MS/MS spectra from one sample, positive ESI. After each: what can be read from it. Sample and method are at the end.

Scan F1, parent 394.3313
57.912	41
67.054	56	C5H7+
71.967	52
72.883	50
81.070	78	C6H9+
86.096	999	C5H12N+
91.911	104
100.076	383	C5H10NO+
115.075	103	C6H11O2+
132.102	681	C6H14NO2+
216.868	61
335.166	119
Tentatively the lipid FA 18:2 amide of leucine (C24H43NO3, [M+H]+). Elutes at 473 s.

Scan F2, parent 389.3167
72.081	242	C4H10N+
93.070	54	C7H9+
114.091	999	C6H12NO+
119.085	48	C9H11+
121.101	47	C9H13+
123.044	234	C7H7O2+
131.118	788	C6H15N2O+
161.134	54
175.148	102	C13H19+
231.212	61	C17H27+
241.195	86	C18H25+
259.205	289	C18H27O+
330.281	60
389.318	419	C24H41N2O2+ (precursor)
Tentative composition C24H41N2O2+. Elutes at 336 s.

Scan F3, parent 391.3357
81.070	87	C6H9+
95.086	112	C7H11+
107.085	122	C8H11+
119.086	107	C9H11+
121.101	86	C9H13+
123.117	94	C9H15+
133.101	132	C10H13+
135.116	106	C10H15+
147.117	88	C11H15+
159.117	118	C12H15+
201.163	105	C15H21+
225.813	68
297.133	79
391.335	999	C29H43+ (precursor)
Tentative composition C29H43+. Another ion of the same compound would help confirm this. Elutes at 496 s.

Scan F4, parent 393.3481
52.920	36
67.969	39
72.081	119	C4H10N+
81.070	54	C6H9+
114.091	999	C6H12NO+
131.118	997	C6H15N2O+
183.149	80	C10H19N2O+
201.986	48
247.759	52
248.983	45
334.310	107	C22H40NO+ (loss of C2H5NO)
393.347	266	C24H45N2O2+ (precursor)
C24H45N2O2+; most likely C24H44N2O2 as [M+H]+. No structure assigned. Elutes at 417 s.

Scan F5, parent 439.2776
81.070	22	C6H9+
95.086	24	C7H11+
107.085	31	C8H11+
109.101	32	C8H13+
128.032	193	C3H7NNaO3+
140.032	21	C4H7NNaO3+
145.102	23	C11H13+
159.117	21	C12H15+
177.164	25	C13H21+
189.164	22	C14H21+
352.246	209	C18H35NNaO4+ (loss of C3H5NO2)
361.892	20
421.267	28	C21H38N2NaO5+ (loss of H2O)
439.278	999	C21H40N2NaO6+ (precursor)
C21H40N2NaO6+; most likely C21H40N2O6 as [M+Na]+. No structure assigned. Class: Carboxylic acids and derivatives. Elutes at 362 s.

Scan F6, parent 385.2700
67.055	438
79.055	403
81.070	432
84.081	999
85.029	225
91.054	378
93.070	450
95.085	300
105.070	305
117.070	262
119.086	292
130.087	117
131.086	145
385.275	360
Candidate ion formulas, none certain: C20H37N2O5+, score 0.50. The first would be C20H36N2O5 as [M+H]+. Assuming C20H37N2O5+: assigned ions: 131.086 C10H11+, 130.087 C6H12NO2+, 119.086 C9H11+, 117.070 C9H9+, 105.070 C8H9+, 95.085 C7H11+, 93.070 C7H9+, 91.054 C7H7+, 85.029 C4H5O2+, 84.081 C5H10N+, 81.070 C6H9+, 79.055 C6H7+, 67.055 C5H7+. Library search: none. Elutes at 365 s.

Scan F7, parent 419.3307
81.070	199	C6H9+
95.085	320	C7H11+
109.101	316	C8H13+
119.086	214	C9H11+
121.101	176	C9H13+
133.101	254	C10H13+
147.117	176	C11H15+
159.117	325	C12H15+
173.133	192	C13H17+
187.148	221	C14H19+
189.164	195	C14H21+
201.163	263	C15H21+
215.180	185	C16H23+
419.331	999	C30H43O+ (precursor)
Tentative composition C30H43O+. Elutes at 360 s.

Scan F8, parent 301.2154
60.045	58
71.998	59
81.070	115	C6H9+
91.913	128
93.070	94	C7H9+
95.086	87	C7H11+
105.070	81	C8H9+
107.085	108	C8H11+
121.101	116	C9H13+
145.101	90	C11H13+
159.118	88	C12H15+
187.148	83	C14H19+
301.216	999	C20H29O2+ (precursor)
Tentative composition C20H29O2+. Elutes at 346 s.

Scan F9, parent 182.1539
55.055	47	C4H7+
72.081	82	C4H10N+
81.070	117	C6H9+
95.085	100	C7H11+ (loss of C4H9NO)
98.060	110	C5H8NO+ (loss of C6H12)
105.070	50	C8H9+ (loss of C3H11NO)
113.964	39
118.967	149
119.085	49	C9H11+ (loss of C2H9NO)
121.101	107	C9H13+ (loss of C2H7NO)
140.952	92
141.984	32
147.117	101	C11H15+ (loss of H2O + NH3)
182.154	999	C11H20NO+ (precursor)
Tentative composition C11H20NO+. Elutes at 351 s.

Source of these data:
Species: Mus musculus
Mass spectrometer: Q Exactive
Run details: treatment: heat-killed Mycobacterium vaccae immunization (vs vehicle); latitude and longitude as deposited: 40.10 N, 107.25 W; material: feces; method: C18 reverse phase, positive mode, Q Exactive; setting: chronic disruption of rhythms; strain: C57BL/6N; time: day 48; social defeat: SD
Data set: ONR Primary - Stool
Accession: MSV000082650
